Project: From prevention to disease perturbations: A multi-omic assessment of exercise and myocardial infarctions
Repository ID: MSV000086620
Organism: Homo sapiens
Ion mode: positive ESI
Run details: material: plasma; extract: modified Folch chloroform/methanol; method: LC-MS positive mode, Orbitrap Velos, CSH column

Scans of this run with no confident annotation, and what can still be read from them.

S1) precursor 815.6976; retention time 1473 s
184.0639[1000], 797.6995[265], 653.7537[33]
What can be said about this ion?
Likely the lipid PE-Cer 45:1;O2 (C47H95N2O6P, [M+H]+). (p = 0.72)

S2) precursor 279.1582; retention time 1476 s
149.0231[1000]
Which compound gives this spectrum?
Likely formula C16H22O4 ([M+H]+, ion C16H23O4+). A better scan would help confirm this. (p = 0.81).
Possible structures for C16H22O4 [M+H]+ (probability): Dibutyl phthalate, CCCCOC(=O)c1ccccc1C(=O)OCCCC, p=0.25; Diisobutyl phthalate, CC(C)COC(=O)c1ccccc1C(=O)OCC(C)C, p=0.07; Octyl hydrogen phthalate, CCCCCCCCOC(=O)c1ccccc1C(=O)O, p=0.05; something else, p=0.63
Annotated peaks: 149.0231 C8H5O3+

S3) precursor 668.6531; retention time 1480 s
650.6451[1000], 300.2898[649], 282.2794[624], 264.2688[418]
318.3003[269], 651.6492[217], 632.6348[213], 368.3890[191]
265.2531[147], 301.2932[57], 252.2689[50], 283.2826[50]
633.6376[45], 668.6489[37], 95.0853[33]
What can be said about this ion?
Likely the lipid Cer 42:0;O3 (C42H85NO4, [M+H]+). (p = 0.71).
Annotated peaks: 252.2689 C17H34N+; 264.2688 C18H34N+; 265.2531 C18H33O+; 282.2794 C18H36NO+; 300.2898 C18H38NO2+; 318.3003 C18H40NO3+; 368.3890 C24H50NO+; 632.6348 C42H82NO2+; 650.6451 C42H84NO3+; 668.6489 precursor

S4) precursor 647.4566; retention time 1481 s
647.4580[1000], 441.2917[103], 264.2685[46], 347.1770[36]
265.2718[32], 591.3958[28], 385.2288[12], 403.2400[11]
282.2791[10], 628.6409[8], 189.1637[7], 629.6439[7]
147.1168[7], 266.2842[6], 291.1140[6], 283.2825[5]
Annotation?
Likely formula C42H63O3P ([M+H]+, ion C42H64O3P+). (p = 0.85).
Possible structures for C42H63O3P [M+H]+ (probability): Irgafos 168, CC(C)(C)c1ccc(OP(Oc2ccc(C(C)(C)C)cc2C(C)(C)C)Oc2ccc(C(C)(C)C)cc2C(C)(C)C)c(C(C)(C)C)c1, p=0.30; tris(3,5-ditert-butylphenyl) phosphite, CC(C)(C)c1cc(OP(Oc2cc(C(C)(C)C)cc(C(C)(C)C)c2)Oc2cc(C(C)(C)C)cc(C(C)(C)C)c2)cc(C(C)(C)C)c1, p=0.04; something else, p=0.66
Annotated peaks: 147.1168 C11H15+; 189.1637 C14H21+; 291.1140 C16H20O3P+; 347.1770 C20H28O3P+; 403.2400 C24H36O3P+; 591.3958 C38H56O3P+; 647.4580 precursor

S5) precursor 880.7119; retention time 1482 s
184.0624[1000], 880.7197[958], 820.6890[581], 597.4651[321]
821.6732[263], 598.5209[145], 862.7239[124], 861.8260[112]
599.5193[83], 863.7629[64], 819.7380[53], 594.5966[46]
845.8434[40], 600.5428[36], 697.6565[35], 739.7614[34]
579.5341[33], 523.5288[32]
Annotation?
Best ion formula, uncertain: C52H99NO7P+. A better scan would help confirm this.

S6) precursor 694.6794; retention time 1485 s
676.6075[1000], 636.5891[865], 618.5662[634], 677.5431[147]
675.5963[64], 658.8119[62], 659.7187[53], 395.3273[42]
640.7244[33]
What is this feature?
Reads as inorganic or metal-containing ion. (p = 0.65)

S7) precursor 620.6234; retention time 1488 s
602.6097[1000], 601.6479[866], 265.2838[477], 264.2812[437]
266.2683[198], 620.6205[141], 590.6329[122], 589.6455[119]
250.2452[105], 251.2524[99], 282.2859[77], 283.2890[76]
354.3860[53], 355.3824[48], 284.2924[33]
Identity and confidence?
The ion is C41H80NO2+. What was isolated is the M+2 isotope of that ion.

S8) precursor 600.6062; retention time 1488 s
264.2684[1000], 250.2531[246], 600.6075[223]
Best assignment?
A weak lead: Cer 41:1;O2, C41H81NO3, [M+H-2H2O]+. Another ion of the same compound would help confirm this. (p = 0.55).
Annotated peaks: 250.2531 C17H32N+; 264.2684 C18H34N+; 600.6075 precursor

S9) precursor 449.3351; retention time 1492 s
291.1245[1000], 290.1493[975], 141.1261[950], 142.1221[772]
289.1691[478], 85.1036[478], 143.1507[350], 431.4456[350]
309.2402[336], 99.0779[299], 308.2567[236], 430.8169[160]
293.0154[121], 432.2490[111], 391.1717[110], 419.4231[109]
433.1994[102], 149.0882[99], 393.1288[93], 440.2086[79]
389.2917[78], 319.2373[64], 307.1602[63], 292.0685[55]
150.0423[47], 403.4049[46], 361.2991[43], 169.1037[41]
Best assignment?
Best ion formula, uncertain: C26H45N2O4+. A better scan would help confirm this.

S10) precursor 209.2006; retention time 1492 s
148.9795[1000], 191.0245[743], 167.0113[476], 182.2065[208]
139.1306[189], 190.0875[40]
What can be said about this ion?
The ion is C13H25N2+. A better scan would help confirm this. Some main peaks are unassigned, so the spectrum may be mixed.

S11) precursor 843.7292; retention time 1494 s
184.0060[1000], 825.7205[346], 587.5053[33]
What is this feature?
Best ion formula, uncertain: C49H100N2O6P+. A better scan would help confirm this.

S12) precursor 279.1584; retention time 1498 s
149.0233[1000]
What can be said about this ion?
Likely formula C16H22O4 ([M+H]+, ion C16H23O4+). A better scan would help confirm this. (p = 0.72).
Possible structures for C16H22O4 [M+H]+ (probability): Dibutyl phthalate, CCCCOC(=O)c1ccccc1C(=O)OCCCC, p=0.25; Diisobutyl phthalate, CC(C)COC(=O)c1ccccc1C(=O)OCC(C)C, p=0.06; Octyl hydrogen phthalate, CCCCCCCCOC(=O)c1ccccc1C(=O)O, p=0.05; something else, p=0.64
Annotated peaks: 149.0233 C8H5O3+

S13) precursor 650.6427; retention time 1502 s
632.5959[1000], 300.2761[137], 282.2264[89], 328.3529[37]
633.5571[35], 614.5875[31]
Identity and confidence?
The ion is C42H84NO3+. A better scan would help confirm this. Some main peaks are unassigned, so the spectrum may be mixed.

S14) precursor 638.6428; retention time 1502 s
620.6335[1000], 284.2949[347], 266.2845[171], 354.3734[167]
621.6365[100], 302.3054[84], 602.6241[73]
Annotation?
Likely the lipid Cer 41:0;O2 (C41H83NO3, [M+H]+). (p = 0.82).
Annotated peaks: 266.2845 C18H36N+; 284.2949 C18H38NO+; 302.3054 C18H40NO2+; 354.3734 C23H48NO+; 602.6241 C41H80NO+; 620.6335 C41H82NO2+

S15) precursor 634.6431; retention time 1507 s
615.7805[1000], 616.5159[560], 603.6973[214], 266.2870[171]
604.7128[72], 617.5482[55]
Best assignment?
Reads as inorganic or metal-containing ion. (p = 0.65)
